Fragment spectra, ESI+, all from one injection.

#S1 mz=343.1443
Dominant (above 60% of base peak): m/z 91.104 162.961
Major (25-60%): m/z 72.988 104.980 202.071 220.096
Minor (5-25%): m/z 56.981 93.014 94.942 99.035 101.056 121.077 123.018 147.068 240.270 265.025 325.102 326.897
No annotation. RT = 166 s

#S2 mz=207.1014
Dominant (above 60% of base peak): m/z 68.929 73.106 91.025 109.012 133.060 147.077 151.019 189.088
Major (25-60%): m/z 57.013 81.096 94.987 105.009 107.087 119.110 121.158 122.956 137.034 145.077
Tentative composition C12H15O3+. Some main peaks are unassigned, so the spectrum may be mixed. RT = 166 s

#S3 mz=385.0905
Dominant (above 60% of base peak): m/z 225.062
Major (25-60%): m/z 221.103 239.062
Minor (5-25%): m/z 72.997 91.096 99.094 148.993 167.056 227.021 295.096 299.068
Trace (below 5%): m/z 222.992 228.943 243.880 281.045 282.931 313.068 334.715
Reads as siloxane background ion. A better scan would help confirm this. RT = 167 s

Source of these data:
Sample origin: Homo sapiens
MS platform: Orbitrap Eclipse
Preparation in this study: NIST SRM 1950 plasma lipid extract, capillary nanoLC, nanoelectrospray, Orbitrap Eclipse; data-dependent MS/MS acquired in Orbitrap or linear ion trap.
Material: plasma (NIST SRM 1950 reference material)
Method: MS/MS in quadrupole linear ion trap
Study: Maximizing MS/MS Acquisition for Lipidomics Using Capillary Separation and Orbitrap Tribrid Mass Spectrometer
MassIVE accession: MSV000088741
